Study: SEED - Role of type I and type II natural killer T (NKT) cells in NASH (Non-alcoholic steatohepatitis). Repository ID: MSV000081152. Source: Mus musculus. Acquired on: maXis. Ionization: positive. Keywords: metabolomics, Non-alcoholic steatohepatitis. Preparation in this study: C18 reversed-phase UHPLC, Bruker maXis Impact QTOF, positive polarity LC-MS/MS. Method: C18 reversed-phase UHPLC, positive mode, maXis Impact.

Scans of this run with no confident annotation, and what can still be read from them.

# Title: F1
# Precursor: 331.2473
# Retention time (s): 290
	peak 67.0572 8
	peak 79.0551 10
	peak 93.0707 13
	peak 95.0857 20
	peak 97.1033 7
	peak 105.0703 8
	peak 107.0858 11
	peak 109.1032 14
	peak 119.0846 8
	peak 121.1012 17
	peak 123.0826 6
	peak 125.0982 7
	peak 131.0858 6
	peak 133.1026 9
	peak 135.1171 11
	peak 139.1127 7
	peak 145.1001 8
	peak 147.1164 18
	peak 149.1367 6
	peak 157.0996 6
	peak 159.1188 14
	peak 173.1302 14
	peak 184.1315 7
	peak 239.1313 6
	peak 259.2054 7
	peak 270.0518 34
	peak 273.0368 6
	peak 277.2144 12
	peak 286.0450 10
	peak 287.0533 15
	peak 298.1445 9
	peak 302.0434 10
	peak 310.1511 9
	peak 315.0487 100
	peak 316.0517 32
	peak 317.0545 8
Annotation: Best ion formula, uncertain: C18H35O5+. A better scan would help confirm this. Some main peaks are unassigned, so the spectrum may be mixed.

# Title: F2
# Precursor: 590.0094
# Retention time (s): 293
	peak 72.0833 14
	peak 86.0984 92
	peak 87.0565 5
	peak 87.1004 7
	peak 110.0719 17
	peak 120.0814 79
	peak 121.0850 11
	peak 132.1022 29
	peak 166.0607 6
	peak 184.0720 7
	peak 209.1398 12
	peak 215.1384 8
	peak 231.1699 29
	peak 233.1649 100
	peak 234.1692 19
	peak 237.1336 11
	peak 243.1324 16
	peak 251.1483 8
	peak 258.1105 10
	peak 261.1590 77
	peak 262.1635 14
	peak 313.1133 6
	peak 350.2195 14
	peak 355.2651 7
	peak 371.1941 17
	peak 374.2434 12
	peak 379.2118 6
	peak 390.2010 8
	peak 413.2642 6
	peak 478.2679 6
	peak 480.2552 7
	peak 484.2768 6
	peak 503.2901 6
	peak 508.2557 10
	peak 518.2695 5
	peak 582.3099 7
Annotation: Small ions: 132.1022 C6H14NO2+, 120.0814 C8H10N+, 110.0719 C5H8N3+. Possible markers: 120.0814 (phenylalanine immonium), 110.0719 (histidine immonium).

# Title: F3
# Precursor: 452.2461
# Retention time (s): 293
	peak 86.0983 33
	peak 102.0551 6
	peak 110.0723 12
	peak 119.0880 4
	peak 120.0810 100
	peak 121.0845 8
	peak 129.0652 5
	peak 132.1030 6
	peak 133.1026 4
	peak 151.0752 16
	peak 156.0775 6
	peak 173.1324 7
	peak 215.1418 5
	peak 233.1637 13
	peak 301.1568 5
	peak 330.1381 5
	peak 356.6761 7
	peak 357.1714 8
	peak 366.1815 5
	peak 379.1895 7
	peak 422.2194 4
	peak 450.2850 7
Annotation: Small ions: 173.1324 C13H17+, 156.0775 C6H10N3O2+, 120.0810 C8H10N+, 102.0551 C4H8NO2+. Possible markers: 120.0810 (phenylalanine immonium).
